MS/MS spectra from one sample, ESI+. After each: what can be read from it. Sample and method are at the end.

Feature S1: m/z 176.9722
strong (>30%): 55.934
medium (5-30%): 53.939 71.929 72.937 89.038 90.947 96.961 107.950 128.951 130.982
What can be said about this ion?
Likely inorganic or metal-containing ion. It comes off at 6.8 min.

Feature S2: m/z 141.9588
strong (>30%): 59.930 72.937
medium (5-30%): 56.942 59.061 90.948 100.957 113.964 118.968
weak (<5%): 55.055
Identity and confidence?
Likely inorganic or metal-containing ion. It comes off at 6.8 min.

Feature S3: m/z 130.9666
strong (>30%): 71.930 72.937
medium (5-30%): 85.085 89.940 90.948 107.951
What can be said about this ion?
Likely inorganic or metal-containing ion. It comes off at 6.9 min.

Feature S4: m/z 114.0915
strong (>30%): 69.070 [C5H9+ (CH3NO lost)] 72.937 79.055 [C6H7+ (H2O + NH3 lost)] 90.948 114.092 [C6H12NO+ (precursor)]
medium (5-30%): 55.018 [C3H3O+ (C3H9N lost)] 55.054 [C4H7+ (C2H5NO lost)] 58.065 [C3H8N+ (C3H4O lost)] 67.054 [C5H7+ (CH5NO lost)] 96.081 [C6H10N+ (H2O lost)]
Identity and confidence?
Ion C6H12NO+, likely [M+H]+ of C6H11NO; structure open. It comes off at 6.7 min.
Ranked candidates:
  Caprolactam, OC1=NCCCCC1 as [M+H]+ (12%)
  Aminocaproic acid, NCCCCCC(=O)O as [M+H-H2O]+ (4%)
  Leucine, CC(C)CC(N)C(=O)O as [M+H-H2O]+ (4%)
  3-iminohexan-2-one, CCCC(=N)C(C)=O as [M+H]+ (3%)
  something else (77%)

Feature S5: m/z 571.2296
strong (>30%): 205.050 [C11H9O4+] 264.087 [C13H14NO5+] 276.124 [C15H18NO4+]
medium (5-30%): 98.060 [C5H8NO+] 152.071 [C8H10NO2+] 195.065 [C10H11O4+] 236.092 [C12H14NO4+] 257.045 [C14H9O5+] 296.114 [C14H18NO6+] 328.119 [C18H18NO5+]
Which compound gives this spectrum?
Ion C29H35N2O10+, likely [M+H]+ of C29H34N2O10; structure open. Likely class: Benzodioxoles. It comes off at 6.9 min.

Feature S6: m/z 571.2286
strong (>30%): 152.071 [C8H10NO2+] 184.097 [C9H14NO3+]
medium (5-30%): 98.060 [C5H8NO+] 205.050 [C11H9O4+] 276.124 [C15H18NO4+]
weak (<5%): 110.024 [C5H4NO2+] 207.029 [C10H7O5+] 246.076 [C13H12NO4+] 317.064 [C16H13O7+]
Identity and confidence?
Ion C29H35N2O10+, likely [M+H]+ of C29H34N2O10; structure open. Likely class: Benzodioxoles. A better scan would help confirm this. It comes off at 6.6 min.

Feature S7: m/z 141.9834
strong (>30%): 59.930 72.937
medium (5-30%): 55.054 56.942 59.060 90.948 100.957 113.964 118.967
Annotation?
Likely inorganic or metal-containing ion. It comes off at 6.8 min.

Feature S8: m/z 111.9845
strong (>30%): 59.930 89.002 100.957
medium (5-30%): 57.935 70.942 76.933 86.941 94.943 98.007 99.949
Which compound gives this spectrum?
Likely inorganic or metal-containing ion. It comes off at 6.7 min.

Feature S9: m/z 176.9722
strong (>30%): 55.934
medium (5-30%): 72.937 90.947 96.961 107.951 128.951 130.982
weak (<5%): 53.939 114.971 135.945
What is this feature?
Likely inorganic or metal-containing ion. It comes off at 6.8 min.

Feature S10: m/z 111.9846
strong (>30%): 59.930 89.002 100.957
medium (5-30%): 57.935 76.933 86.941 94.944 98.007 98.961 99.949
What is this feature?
Likely inorganic or metal-containing ion. It comes off at 6.9 min.

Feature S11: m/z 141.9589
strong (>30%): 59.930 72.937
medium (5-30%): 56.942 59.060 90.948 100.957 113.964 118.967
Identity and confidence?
Likely inorganic or metal-containing ion. It comes off at 6.7 min.

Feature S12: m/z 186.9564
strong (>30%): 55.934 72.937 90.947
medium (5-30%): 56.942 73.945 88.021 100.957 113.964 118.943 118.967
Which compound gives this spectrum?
Likely inorganic or metal-containing ion. It comes off at 6.8 min.

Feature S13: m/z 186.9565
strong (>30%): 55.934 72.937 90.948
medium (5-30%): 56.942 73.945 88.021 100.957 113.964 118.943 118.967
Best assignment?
Likely inorganic or metal-containing ion. It comes off at 6.8 min.

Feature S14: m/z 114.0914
strong (>30%): 69.070 [C5H9+ (CH3NO lost)] 72.937 79.054 [C6H7+ (H2O + NH3 lost)] 90.947 114.091 [C6H12NO+ (precursor)]
medium (5-30%): 55.018 [C3H3O+ (C3H9N lost)] 55.054 [C4H7+ (C2H5NO lost)] 58.065 [C3H8N+ (C3H4O lost)] 68.049 [C4H6N+ (C2H6O lost)] 96.080 [C6H10N+ (H2O lost)]
Identity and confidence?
Ion C6H12NO+, likely [M+H]+ of C6H11NO; structure open. It comes off at 6.8 min.
Ranked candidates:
  Caprolactam, OC1=NCCCCC1 as [M+H]+ (12%)
  Aminocaproic acid, NCCCCCC(=O)O as [M+H-H2O]+ (4%)
  Leucine, CC(C)CC(N)C(=O)O as [M+H-H2O]+ (4%)
  3-iminohexan-2-one, CCCC(=N)C(C)=O as [M+H]+ (3%)
  something else (77%)

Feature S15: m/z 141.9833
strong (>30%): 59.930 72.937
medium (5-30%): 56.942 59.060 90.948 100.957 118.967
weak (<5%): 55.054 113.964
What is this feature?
Likely inorganic or metal-containing ion. It comes off at 6.8 min.

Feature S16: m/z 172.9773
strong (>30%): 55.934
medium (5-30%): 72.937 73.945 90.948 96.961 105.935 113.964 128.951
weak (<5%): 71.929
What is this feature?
Likely inorganic or metal-containing ion. It comes off at 6.9 min.

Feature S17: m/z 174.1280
strong (>30%): 55.934 56.935 118.065 [C8H8N+ (C4H8 lost)] 132.081 [C9H10N+ (C3H6 lost)]
medium (5-30%): 72.937 82.065 [C5H8N+ (C7H8 lost)] 106.065 [C7H8N+ (C5H8 lost)] 144.081 [C10H10N+ (C2H6 lost)] 159.105 [C11H13N+•] 174.128 [C12H16N+ (precursor)]
Best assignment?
Ion C12H16N+, likely [M+H]+ of C12H15N; structure open. It comes off at 6.9 min.
Ranked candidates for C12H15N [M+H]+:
  2,2,4-Trimethyl-1,2-dihydroquinoline, CC1=CC(C)(C)Nc2ccccc21 (45%)
  2,2,3-trimethyl-1H-quinoline, CC1=Cc2ccccc2NC1(C)C (6%)
  something else (49%)

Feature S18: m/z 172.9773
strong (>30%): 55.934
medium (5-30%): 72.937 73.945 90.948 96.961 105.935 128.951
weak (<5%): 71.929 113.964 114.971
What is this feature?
Likely inorganic or metal-containing ion. It comes off at 6.7 min.

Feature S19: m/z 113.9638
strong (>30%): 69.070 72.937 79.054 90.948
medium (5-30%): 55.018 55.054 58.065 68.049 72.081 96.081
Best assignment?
Reads as iron adduct ion (FeC2H4NO+). A better scan would help confirm this. It comes off at 6.7 min.

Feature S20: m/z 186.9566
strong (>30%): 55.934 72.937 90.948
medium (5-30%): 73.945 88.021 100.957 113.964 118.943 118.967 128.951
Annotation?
Likely inorganic or metal-containing ion. It comes off at 6.9 min.

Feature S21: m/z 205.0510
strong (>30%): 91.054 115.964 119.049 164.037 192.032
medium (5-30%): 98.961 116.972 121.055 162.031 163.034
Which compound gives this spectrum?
By mass alone: 91.054 C7H7+. It comes off at 6.6 min.

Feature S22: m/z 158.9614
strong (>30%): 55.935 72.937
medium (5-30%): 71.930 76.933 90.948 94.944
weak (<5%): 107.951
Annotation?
Likely inorganic or metal-containing ion. It comes off at 6.8 min.

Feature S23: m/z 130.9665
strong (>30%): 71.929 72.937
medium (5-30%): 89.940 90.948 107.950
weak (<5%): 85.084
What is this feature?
Likely inorganic or metal-containing ion. It comes off at 6.8 min.

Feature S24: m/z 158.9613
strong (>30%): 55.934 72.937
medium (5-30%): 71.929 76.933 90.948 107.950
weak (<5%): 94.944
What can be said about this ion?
Likely inorganic or metal-containing ion. It comes off at 6.7 min.

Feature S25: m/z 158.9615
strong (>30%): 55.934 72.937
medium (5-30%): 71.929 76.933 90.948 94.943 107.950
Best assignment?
Likely inorganic or metal-containing ion. It comes off at 6.7 min.

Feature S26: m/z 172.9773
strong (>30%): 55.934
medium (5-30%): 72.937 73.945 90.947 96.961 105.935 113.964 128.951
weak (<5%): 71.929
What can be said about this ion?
Likely inorganic or metal-containing ion. It comes off at 6.8 min.

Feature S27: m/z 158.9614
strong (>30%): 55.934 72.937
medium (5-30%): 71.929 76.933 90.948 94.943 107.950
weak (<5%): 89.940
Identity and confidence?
Likely inorganic or metal-containing ion. It comes off at 6.8 min.

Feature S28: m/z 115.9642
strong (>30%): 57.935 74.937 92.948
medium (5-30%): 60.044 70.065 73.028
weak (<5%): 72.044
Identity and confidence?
Reads as nickel adduct ion (NiC2H4NO+). It comes off at 6.8 min.

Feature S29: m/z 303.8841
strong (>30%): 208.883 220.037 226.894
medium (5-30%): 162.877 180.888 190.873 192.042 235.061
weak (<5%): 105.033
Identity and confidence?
Likely inorganic or metal-containing ion. It comes off at 6.8 min.

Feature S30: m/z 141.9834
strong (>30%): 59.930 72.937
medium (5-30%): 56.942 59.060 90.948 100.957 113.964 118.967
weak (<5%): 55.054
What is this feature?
Likely inorganic or metal-containing ion. It comes off at 6.7 min.

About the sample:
Organism: Piper
Instrument: Orbitrap ID-X
Study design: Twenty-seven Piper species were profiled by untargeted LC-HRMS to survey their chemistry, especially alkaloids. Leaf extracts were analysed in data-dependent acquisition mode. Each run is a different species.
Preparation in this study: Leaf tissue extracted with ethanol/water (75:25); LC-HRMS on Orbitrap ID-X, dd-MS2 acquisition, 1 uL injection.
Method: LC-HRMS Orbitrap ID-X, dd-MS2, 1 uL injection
Material: leaf
Extract: ethanol/water 75:25
Study: Piper Plants LC-HRMS Screening
Keywords: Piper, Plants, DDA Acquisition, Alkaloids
